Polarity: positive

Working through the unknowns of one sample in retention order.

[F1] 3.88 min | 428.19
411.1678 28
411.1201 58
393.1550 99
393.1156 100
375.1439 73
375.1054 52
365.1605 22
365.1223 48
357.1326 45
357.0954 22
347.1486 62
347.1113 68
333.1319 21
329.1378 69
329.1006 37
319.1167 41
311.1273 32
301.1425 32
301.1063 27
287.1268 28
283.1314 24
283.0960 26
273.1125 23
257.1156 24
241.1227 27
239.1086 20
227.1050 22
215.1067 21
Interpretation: No formula scored well. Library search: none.

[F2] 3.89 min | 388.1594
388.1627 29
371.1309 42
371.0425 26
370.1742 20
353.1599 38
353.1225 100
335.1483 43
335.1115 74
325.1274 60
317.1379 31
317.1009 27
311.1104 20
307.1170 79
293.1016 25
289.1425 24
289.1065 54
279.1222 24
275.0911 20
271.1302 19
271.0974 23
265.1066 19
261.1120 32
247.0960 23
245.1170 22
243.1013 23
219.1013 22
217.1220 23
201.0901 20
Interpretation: No formula scored well. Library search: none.

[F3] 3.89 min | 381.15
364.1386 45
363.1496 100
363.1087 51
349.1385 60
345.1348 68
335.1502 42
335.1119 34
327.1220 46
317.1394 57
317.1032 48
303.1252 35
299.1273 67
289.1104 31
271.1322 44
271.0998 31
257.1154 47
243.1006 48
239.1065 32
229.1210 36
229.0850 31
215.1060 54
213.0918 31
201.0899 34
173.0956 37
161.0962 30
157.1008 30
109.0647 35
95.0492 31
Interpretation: Probably not a sample metabolite as such: calcium adduct ion, CaC14H31NO6S+. Estimated probability 0.53.

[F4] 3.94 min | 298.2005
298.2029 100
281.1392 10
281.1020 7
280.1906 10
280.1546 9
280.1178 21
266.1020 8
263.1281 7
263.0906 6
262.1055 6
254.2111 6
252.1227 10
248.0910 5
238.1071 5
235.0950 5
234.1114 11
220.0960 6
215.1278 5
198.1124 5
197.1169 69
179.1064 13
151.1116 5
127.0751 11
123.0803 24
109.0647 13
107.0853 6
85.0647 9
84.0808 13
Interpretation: By mass alone: 151.1116 C10H15O+, 127.0751 C7H11O2+, 123.0803 C8H11O+, 109.0647 C7H9O+, 107.0853 C8H11+, 85.0647 C5H9O+, 84.0808 C5H10N+. Possible markers: 84.0808 (lysine or pipecolate immonium). No formula scored well. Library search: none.

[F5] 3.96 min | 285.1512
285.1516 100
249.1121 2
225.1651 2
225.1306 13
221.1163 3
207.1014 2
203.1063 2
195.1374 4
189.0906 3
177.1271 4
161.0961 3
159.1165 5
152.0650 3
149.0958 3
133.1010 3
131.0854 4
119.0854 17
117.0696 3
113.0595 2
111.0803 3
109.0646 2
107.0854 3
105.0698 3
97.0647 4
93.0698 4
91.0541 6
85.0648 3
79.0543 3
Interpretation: By mass alone: 149.0958 C10H13O+, 119.0854 C9H11+, 113.0595 C6H9O2+, 111.0803 C7H11O+, 109.0646 C7H9O+, 107.0854 C8H11+, 105.0698 C8H9+, 97.0647 C6H9O+, 93.0698 C7H9+, 91.0541 C7H7+, 85.0648 C5H9O+, 79.0543 C6H7+. Possible markers: 91.0541 (benzyl or tropylium). No formula scored well. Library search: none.

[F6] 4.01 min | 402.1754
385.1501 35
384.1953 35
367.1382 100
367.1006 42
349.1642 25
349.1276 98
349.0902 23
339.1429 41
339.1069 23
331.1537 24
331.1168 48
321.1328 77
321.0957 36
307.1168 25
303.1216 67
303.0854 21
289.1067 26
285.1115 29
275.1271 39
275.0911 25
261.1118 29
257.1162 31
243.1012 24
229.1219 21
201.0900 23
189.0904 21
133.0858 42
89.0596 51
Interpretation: By mass alone: 89.0596 C4H9O2+. Possible markers: 89.0596 (polyethylene glycol unit). No formula scored well. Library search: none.

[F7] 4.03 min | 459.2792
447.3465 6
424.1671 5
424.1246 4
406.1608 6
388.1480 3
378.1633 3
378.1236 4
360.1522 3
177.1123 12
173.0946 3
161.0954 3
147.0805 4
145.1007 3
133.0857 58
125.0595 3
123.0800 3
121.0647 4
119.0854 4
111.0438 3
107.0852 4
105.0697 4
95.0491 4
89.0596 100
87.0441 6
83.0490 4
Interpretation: By mass alone: 89.0596 C4H9O2+, 87.0441 C4H7O2+. Possible markers: 89.0596 (polyethylene glycol unit). No formula scored well. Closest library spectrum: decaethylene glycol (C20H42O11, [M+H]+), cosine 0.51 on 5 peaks; too weak to name it.

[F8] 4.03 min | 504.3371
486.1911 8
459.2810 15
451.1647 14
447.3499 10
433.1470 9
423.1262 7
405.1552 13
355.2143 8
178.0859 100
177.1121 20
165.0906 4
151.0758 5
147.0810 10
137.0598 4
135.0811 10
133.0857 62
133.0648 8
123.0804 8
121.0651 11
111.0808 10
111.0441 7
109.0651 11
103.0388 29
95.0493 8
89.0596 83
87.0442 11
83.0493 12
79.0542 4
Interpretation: By mass alone: 123.0804 C8H11O+, 121.0651 C8H9O+, 111.0808 C7H11O+, 111.0441 C6H7O2+, 109.0651 C7H9O+, 103.0388 C4H7O3+, 95.0493 C6H7O+, 89.0596 C4H9O2+, 87.0442 C4H7O2+, 83.0493 C5H7O+. Possible markers: 89.0596 (polyethylene glycol unit). No formula scored well. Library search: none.

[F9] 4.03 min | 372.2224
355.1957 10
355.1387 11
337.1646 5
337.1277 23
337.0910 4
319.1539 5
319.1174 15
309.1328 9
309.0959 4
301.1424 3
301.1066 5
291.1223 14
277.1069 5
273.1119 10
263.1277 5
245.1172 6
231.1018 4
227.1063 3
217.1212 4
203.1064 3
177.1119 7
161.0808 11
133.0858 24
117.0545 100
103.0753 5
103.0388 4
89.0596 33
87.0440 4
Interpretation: By mass alone: 161.0808 C7H13O4+, 117.0545 C5H9O3+, 89.0596 C4H9O2+. Possible markers: 89.0596 (polyethylene glycol unit). No formula scored well. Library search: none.

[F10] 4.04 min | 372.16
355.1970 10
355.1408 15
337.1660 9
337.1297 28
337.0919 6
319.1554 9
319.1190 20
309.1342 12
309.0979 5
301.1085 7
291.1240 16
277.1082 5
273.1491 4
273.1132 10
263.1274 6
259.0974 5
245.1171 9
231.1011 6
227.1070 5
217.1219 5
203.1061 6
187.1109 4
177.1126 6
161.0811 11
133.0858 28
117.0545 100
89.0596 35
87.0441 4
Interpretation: Probably not a sample metabolite as such: calcium adduct ion, CaC12H32N2O6S+. A better scan would help confirm this. Estimated probability 0.80.

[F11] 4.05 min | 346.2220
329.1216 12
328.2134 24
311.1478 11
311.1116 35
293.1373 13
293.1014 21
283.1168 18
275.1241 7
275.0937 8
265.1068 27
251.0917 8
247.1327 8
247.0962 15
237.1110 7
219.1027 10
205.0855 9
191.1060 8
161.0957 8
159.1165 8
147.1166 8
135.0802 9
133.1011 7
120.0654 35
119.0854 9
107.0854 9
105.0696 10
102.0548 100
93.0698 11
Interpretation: By mass alone: 135.0802 C9H11O+, 120.0654 C4H10NO3+, 119.0854 C9H11+, 107.0854 C8H11+, 105.0696 C8H9+, 102.0548 C4H8NO2+, 93.0698 C7H9+. No formula scored well. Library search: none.

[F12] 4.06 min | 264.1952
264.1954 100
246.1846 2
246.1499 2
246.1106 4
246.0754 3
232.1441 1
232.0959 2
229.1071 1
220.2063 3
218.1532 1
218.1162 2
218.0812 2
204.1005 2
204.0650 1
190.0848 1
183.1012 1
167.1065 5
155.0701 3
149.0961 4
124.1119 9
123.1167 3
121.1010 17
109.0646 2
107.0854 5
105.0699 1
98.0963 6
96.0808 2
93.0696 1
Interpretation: By mass alone: 149.0961 C10H13O+, 124.1119 C8H14N+, 123.1167 C9H15+, 121.1010 C9H13+, 109.0646 C7H9O+, 107.0854 C8H11+, 105.0699 C8H9+, 98.0963 C6H12N+, 96.0808 C6H10N+, 93.0696 C7H9+. No formula scored well. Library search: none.

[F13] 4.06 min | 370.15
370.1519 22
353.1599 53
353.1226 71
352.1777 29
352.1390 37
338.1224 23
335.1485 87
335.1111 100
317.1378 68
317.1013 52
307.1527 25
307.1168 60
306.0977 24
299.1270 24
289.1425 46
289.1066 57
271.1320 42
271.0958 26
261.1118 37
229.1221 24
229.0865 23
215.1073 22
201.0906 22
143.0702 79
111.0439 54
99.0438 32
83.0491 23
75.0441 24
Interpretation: By mass alone: 143.0702 C7H11O3+, 111.0439 C6H7O2+, 99.0438 C5H7O2+, 83.0491 C5H7O+, 75.0441 C3H7O2+. No formula scored well. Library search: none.

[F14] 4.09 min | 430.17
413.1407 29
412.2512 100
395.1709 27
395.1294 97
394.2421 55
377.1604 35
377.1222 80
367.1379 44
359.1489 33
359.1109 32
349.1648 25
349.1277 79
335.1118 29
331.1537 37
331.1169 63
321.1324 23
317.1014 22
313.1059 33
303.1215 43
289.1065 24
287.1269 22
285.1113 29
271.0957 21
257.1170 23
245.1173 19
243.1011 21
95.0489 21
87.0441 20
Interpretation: By mass alone: 95.0489 C6H7O+, 87.0441 C4H7O2+. No formula scored well. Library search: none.

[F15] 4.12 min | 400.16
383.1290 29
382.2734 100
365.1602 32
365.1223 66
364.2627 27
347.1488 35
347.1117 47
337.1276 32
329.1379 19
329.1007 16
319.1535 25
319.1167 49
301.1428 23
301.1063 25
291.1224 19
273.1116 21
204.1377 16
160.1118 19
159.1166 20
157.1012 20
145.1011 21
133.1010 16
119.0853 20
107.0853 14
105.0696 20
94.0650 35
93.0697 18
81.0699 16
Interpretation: By mass alone: 160.1118 C11H14N+, 159.1166 C12H15+, 157.1012 C12H13+, 119.0853 C9H11+, 107.0853 C8H11+, 105.0696 C8H9+, 94.0650 C6H8N+, 93.0697 C7H9+, 81.0699 C6H9+. No formula scored well. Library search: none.

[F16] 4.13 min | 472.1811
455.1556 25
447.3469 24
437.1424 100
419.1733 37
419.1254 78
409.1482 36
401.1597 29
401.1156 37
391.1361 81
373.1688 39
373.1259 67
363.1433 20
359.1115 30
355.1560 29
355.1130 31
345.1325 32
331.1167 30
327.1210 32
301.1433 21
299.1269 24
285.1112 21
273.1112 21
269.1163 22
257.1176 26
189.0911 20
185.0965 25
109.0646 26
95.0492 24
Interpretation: By mass alone: 109.0646 C7H9O+, 95.0492 C6H7O+. No formula scored well. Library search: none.

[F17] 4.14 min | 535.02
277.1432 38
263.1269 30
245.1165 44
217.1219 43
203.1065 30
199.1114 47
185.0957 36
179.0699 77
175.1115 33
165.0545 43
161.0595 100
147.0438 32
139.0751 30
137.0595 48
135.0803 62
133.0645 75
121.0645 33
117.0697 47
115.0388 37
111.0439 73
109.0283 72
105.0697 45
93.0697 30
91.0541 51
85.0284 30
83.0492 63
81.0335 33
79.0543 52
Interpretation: By mass alone: 135.0803 C9H11O+, 121.0645 C8H9O+, 117.0697 C9H9+, 115.0388 C5H7O3+, 111.0439 C6H7O2+, 109.0283 C6H5O2+, 105.0697 C8H9+, 93.0697 C7H9+, 91.0541 C7H7+, 85.0284 C4H5O2+, 83.0492 C5H7O+, 81.0335 C5H5O+, 79.0543 C6H7+. Possible markers: 91.0541 (benzyl or tropylium). No formula scored well. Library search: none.

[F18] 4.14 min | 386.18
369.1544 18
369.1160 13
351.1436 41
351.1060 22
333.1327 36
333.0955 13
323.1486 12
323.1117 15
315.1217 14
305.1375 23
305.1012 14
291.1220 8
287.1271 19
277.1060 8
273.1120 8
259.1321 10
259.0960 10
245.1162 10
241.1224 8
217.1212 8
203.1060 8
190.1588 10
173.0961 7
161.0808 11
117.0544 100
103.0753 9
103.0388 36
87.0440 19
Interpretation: By mass alone: 161.0808 C7H13O4+, 117.0544 C5H9O3+, 103.0753 C5H11O2+, 103.0388 C4H7O3+, 87.0440 C4H7O2+. No formula scored well. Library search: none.

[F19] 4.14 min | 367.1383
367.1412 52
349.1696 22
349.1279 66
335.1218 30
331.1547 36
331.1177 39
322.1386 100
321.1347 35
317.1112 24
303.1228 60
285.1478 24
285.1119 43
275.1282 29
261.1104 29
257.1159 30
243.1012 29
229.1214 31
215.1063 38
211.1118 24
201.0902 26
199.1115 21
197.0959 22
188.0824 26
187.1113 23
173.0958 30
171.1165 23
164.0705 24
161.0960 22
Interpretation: By mass alone: 171.1165 C13H15+. No formula scored well. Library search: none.
